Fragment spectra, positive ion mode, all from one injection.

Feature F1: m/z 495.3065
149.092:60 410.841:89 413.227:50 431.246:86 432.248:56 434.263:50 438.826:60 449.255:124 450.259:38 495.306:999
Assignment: Best ion formula, uncertain: C29H44NaO5+. Another ion of the same compound would help confirm this. Retention 474 s.

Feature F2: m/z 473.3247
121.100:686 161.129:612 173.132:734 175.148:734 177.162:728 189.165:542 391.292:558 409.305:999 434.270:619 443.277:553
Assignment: Best ion formula, uncertain: C29H45O5+. Retention 474 s.

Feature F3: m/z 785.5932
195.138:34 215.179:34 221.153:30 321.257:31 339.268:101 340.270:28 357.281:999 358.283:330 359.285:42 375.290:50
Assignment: The ion is C48H81O8+. Retention 476 s.

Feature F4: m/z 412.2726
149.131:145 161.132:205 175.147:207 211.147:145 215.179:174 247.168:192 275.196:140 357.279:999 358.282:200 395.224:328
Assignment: Fragments with one fitting formula: 161.132 C12H17+, 149.131 C11H17+. Retention 478 s.

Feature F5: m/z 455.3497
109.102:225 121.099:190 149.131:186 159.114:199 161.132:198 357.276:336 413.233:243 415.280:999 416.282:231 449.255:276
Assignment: The ion is C30H47O3+. Some main peaks are unassigned, so the spectrum may be mixed. Retention 484 s.

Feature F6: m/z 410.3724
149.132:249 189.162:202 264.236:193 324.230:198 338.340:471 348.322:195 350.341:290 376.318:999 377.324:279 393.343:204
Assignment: Precursor loses NH3 to 393.343. Tentative formulas, best first: C24H48N3O2+ 0.81. If right, neutral C24H47N3O2, [M+H]+. Assuming C24H48N3O2+: main product ions: 393.343 C24H45N2O2+, 350.341 C23H44NO+, 348.322 C23H42NO+, 338.340 C22H44NO+, 189.162 C14H21+, 149.132 C11H17+. Retention 493 s.

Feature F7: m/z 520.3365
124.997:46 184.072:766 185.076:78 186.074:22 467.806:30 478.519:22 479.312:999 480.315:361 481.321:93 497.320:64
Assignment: Best ion formula, uncertain: C26H51NO7P+. A better scan would help confirm this. Retention 500 s.
Peaks:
479.312 = C24H48O7P+ (C2H3N lost)
184.072 = C5H15NO4P+

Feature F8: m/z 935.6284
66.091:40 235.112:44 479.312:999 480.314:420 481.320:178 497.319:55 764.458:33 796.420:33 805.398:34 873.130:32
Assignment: Best ion formula, uncertain: C58H88NaO8+. Retention 504 s.
Peaks:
235.112 = C17H15O+

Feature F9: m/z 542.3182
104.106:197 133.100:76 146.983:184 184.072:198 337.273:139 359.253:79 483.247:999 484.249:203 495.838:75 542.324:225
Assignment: Tentatively the lipid LPC 18:2 (C26H50NO7P, [M+Na]+). Retention 508 s.
Peaks:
542.324 = C26H50NNaO7P+ precursor
483.247 = C23H41NaO7P+ (C3H9N lost)
359.253 = C21H36NaO3+ (C5H14NO4P lost)
337.273 = C21H37O3+
146.983 = C4H4O4P+
133.100 = C10H13+
104.106 = C5H14NO+

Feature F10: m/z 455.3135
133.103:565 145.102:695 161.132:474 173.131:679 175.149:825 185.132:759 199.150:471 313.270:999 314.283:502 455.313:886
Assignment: Best ion formula, uncertain: C29H43O4+. Retention 516 s.
Peaks:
455.313 = C29H43O4+ precursor
313.270 = C19H37O3+ (C10H6O lost)
185.132 = C14H17+
175.149 = C13H19+
173.131 = C13H17+
161.132 = C12H17+

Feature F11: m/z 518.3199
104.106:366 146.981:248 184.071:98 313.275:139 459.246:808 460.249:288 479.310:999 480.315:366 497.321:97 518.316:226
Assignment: Probably LPC 16:0, C24H50NO7P, as [M+Na]+. Retention 521 s.
Peaks:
518.316 = C24H50NNaO7P+ precursor
459.246 = C21H41NaO7P+ (C3H9N lost)
146.981 = C2H5NaO4P+
104.106 = C5H14NO+

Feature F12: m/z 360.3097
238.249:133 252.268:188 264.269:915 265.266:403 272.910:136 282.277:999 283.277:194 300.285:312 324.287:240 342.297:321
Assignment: Tentatively the lipid Cer 20:0;O3 (C20H41NO4, [M+H]+). A better scan would help confirm this. Retention 529 s.
Peaks:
342.297 = C20H40NO3+ (H2O lost)
324.287 = C20H38NO2+ (2 H2O lost)
282.277 = C18H36NO+ (C2H6O3 lost)
264.269 = C18H34N+ (C2H8O4 lost)
252.268 = C17H34N+ (C3H8O4 lost)

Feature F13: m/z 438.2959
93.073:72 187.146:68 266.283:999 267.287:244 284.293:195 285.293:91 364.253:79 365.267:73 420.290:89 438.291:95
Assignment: Tentatively the lipid LPE O-16:1 (C21H44NO6P, [M+H]+). Retention 531 s.
Peaks:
438.291 = C21H45NO6P+ precursor
284.293 = C18H38NO+ (C3H7O5P lost)
266.283 = C18H36N+ (C3H9O6P lost)
187.146 = C14H19+

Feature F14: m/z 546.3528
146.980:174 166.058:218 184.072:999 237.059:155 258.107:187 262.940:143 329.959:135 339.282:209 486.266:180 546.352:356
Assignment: Best ion formula, uncertain: C28H53NO7P+. Retention 531 s.

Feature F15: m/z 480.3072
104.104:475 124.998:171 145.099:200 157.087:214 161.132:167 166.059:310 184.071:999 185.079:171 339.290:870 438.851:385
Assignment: Best ion formula, uncertain: C23H47NO7P+. Retention 533 s.

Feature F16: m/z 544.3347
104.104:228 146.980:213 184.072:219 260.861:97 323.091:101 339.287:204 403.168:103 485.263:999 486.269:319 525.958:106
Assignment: Best ion formula, uncertain: C26H52NNaO7P+. Retention 538 s.
Peaks:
485.263 = C23H43NaO7P+ (C3H9N lost)
146.980 = C2H5NaO4P+

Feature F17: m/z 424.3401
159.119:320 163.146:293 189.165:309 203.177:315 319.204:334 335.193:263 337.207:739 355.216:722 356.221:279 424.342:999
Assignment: Best ion formula, uncertain: C25H46NO4+. A better scan would help confirm this. Some main peaks are unassigned, so the spectrum may be mixed. Retention 538 s.

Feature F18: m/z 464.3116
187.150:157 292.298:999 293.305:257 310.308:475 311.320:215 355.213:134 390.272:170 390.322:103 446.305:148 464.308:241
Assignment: Tentatively the lipid LPE O-18:2 (C23H46NO6P, [M+H]+). Retention 546 s.
Peaks:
464.308 = C23H47NO6P+ precursor
390.272 = C20H41NO4P+ (C3H6O2 lost)
310.308 = C20H40NO+ (C3H7O5P lost)
292.298 = C20H38N+ (C3H9O6P lost)

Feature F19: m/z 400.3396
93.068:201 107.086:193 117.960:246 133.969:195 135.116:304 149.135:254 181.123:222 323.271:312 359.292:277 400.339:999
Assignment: Best ion formula, uncertain: C23H46NO4+. A better scan would help confirm this. Some main peaks are unassigned, so the spectrum may be mixed. Retention 553 s.

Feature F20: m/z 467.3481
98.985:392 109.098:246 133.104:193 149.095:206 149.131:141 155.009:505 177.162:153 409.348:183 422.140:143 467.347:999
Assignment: Best ion formula, uncertain: C24H52O6P+. May be an in-source fragment. Some main peaks are unassigned, so the spectrum may be mixed. Retention 558 s.

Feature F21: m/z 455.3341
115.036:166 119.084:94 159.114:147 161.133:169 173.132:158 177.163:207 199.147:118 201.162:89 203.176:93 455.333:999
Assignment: Fragments with one fitting formula: 173.132 C13H17+. Retention 574 s.

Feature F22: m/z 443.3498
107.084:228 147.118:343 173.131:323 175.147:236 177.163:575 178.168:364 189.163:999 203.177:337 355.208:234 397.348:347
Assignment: The ion is C29H47O3+. Some main peaks are unassigned, so the spectrum may be mixed. Retention 595 s.

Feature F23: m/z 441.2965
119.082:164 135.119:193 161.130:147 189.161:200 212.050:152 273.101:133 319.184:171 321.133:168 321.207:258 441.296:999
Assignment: Best ion formula, uncertain: C26H42NaO4+. Retention 604 s.

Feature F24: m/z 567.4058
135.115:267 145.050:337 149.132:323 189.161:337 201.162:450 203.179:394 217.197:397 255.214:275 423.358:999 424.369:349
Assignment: The ion is C36H55O5+. A better scan would help confirm this. Retention 608 s.
Peaks:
424.369 = C30H48O+•
423.358 = C30H47O+ (C6H8O4 lost)
203.179 = C15H23+
201.162 = C15H21+
149.132 = C11H17+
145.050 = C6H9O4+
135.115 = C10H15+

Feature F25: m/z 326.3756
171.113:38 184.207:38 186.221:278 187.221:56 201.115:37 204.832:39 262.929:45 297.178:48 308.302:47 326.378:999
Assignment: The ion is C22H48N+. A better scan would help confirm this. Retention 609 s.

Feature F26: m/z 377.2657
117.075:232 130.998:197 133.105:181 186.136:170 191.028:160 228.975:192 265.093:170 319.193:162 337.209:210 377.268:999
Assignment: Best ion formula, uncertain: C23H37O4+. A better scan would help confirm this. Some main peaks are unassigned, so the spectrum may be mixed. Retention 612 s.

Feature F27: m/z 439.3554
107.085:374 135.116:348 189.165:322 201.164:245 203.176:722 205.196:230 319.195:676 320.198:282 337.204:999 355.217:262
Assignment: The ion is C30H47O2+. Some main peaks are unassigned, so the spectrum may be mixed. Retention 618 s.

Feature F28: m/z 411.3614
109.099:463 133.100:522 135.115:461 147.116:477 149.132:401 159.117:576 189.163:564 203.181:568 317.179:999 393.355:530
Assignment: Best ion formula, uncertain: C29H47O+. Retention 630 s.

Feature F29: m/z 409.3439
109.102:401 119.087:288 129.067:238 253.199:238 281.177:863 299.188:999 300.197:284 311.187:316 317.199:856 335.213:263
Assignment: Best ion formula, uncertain: C29H45O+. A better scan would help confirm this. Some main peaks are unassigned, so the spectrum may be mixed. Retention 643 s.

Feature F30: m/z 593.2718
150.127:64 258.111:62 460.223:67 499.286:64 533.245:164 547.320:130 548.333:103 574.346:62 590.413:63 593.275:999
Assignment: Best ion formula, uncertain: C35H37N4O5+. A better scan would help confirm this. Retention 648 s.

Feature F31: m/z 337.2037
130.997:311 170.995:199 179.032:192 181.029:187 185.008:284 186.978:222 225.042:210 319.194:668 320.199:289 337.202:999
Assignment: Precursor loses H2O to 319.194. Retention 654 s.

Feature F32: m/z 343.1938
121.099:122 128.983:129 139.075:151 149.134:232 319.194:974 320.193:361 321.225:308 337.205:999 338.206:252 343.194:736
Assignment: No confident match or formula. Retention 654 s.

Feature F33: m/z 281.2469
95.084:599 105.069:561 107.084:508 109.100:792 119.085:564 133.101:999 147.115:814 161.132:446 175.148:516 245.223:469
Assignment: C18H33O2+; most likely C18H32O2 as [M+H]+. No structure assigned. Retention 658 s.
Peaks:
245.223 = C18H29+ (2 H2O lost)
147.115 = C11H15+ (C7H18O2 lost)
133.101 = C10H13+ (C8H20O2 lost)
119.085 = C9H11+ (C9H22O2 lost)
109.100 = C8H13+ (C10H20O2 lost)
105.069 = C8H9+ (C10H24O2 lost)

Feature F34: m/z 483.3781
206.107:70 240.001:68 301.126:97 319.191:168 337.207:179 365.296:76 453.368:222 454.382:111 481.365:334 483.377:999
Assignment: Precursor loses CH2O to 453.368. Retention 663 s.

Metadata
Sample origin: Mus musculus
Mass spectrometer: maXis
Study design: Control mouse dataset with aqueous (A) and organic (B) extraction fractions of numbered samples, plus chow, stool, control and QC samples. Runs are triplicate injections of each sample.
Preparation in this study: Aqueous and organic extraction fractions; LC-MS on a Bruker maXis QTOF.
Extract: aqueous
Material: stool
Study: Mouse dataset
